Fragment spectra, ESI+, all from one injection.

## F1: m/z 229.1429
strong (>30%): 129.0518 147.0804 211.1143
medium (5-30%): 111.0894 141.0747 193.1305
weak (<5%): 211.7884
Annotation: Best ion formula, uncertain: C12H21O4+. This scan alone may not settle the call. Some main peaks are unassigned, so the spectrum may be mixed. Observed at 7.2 min.

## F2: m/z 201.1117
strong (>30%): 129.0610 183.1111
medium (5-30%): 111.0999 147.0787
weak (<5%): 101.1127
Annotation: Best ion formula, uncertain: C10H17O4+. This scan alone may not settle the call. Some main peaks are unassigned, so the spectrum may be mixed. Observed at 7.2 min.

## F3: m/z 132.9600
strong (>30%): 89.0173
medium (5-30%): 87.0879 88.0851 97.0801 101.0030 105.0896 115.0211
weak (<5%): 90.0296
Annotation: Likely inorganic or metal-containing ion. This scan alone may not settle the call. Confidence 0.78. Observed at 7.2 min.

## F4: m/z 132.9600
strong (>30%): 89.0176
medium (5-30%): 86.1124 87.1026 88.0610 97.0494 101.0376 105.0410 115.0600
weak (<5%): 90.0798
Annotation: Likely inorganic or metal-containing ion. This scan alone may not settle the call. Confidence 0.78. Observed at 7.2 min.

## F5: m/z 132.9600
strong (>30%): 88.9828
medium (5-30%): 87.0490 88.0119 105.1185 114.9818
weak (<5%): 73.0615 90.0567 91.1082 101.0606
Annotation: Likely inorganic or metal-containing ion. This scan alone may not settle the call. Confidence 0.78. Observed at 7.3 min.

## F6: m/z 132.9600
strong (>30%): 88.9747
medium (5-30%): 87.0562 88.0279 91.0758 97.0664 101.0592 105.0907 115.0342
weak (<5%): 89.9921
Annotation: Likely inorganic or metal-containing ion. This scan alone may not settle the call. Confidence 0.78. Observed at 7.2 min.

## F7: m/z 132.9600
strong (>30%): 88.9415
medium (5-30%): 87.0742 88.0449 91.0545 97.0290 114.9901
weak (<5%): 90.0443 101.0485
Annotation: Likely inorganic or metal-containing ion. This scan alone may not settle the call. Confidence 0.78. Observed at 7.2 min.

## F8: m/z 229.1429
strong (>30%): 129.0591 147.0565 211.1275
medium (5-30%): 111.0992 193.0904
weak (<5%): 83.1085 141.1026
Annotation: Best ion formula, uncertain: C12H21O4+. This scan alone may not settle the call. Some main peaks are unassigned, so the spectrum may be mixed. Observed at 7.1 min.

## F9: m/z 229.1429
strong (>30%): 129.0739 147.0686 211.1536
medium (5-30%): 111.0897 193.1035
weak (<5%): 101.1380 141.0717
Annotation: Best ion formula, uncertain: C12H21O4+. This scan alone may not settle the call. Some main peaks are unassigned, so the spectrum may be mixed. Observed at 7.2 min.

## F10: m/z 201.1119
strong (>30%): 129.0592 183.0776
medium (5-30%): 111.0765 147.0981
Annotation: Best ion formula, uncertain: C10H17O4+. This scan alone may not settle the call. Some main peaks are unassigned, so the spectrum may be mixed. Observed at 7.3 min.

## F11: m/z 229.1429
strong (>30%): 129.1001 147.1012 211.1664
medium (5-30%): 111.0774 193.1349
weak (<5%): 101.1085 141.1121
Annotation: Best ion formula, uncertain: C12H21O4+. This scan alone may not settle the call. Some main peaks are unassigned, so the spectrum may be mixed. Observed at 7.3 min.

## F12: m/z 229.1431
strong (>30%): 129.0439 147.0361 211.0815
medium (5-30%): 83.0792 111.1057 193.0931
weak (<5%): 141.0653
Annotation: Best ion formula, uncertain: C12H21O4+. This scan alone may not settle the call. Some main peaks are unassigned, so the spectrum may be mixed. Observed at 7.2 min.

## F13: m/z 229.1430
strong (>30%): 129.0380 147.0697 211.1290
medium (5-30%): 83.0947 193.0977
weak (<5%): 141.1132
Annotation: Best ion formula, uncertain: C12H21O4+. This scan alone may not settle the call. Observed at 7.2 min.

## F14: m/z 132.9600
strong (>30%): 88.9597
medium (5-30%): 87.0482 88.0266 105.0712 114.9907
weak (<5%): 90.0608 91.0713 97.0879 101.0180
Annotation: Likely inorganic or metal-containing ion. This scan alone may not settle the call. Confidence 0.78. Observed at 7.3 min.

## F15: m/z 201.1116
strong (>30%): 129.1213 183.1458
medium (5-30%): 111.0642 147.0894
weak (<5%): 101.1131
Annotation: Best ion formula, uncertain: C10H17O4+. This scan alone may not settle the call. Some main peaks are unassigned, so the spectrum may be mixed. Observed at 7.2 min.

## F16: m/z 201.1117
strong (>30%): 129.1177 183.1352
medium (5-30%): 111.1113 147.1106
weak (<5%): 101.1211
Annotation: Best ion formula, uncertain: C10H17O4+. This scan alone may not settle the call. Some main peaks are unassigned, so the spectrum may be mixed. Observed at 7.2 min.

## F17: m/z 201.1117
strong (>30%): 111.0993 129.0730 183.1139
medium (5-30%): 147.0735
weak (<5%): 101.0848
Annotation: Best ion formula, uncertain: C10H17O4+. This scan alone may not settle the call. Some main peaks are unassigned, so the spectrum may be mixed. Observed at 7.2 min.

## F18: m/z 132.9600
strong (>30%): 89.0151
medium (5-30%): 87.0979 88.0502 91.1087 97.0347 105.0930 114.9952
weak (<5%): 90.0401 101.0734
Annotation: Likely inorganic or metal-containing ion. This scan alone may not settle the call. Confidence 0.78. Observed at 7.2 min.

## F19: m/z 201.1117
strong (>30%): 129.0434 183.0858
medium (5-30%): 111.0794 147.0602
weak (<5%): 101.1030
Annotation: Best ion formula, uncertain: C10H17O4+. This scan alone may not settle the call. Some main peaks are unassigned, so the spectrum may be mixed. Observed at 7.2 min.

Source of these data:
Organism or sample type: Homo sapiens
Instrument: LTQ Orbitrap Velos (Thermo Scientific)
Preparation in this study: Plasma extraction, reverse phase LC-MS on LTQ Orbitrap Velos, positive electrospray ionization, two analytical batches with pooled QC injections.
Material: maternal plasma
Study: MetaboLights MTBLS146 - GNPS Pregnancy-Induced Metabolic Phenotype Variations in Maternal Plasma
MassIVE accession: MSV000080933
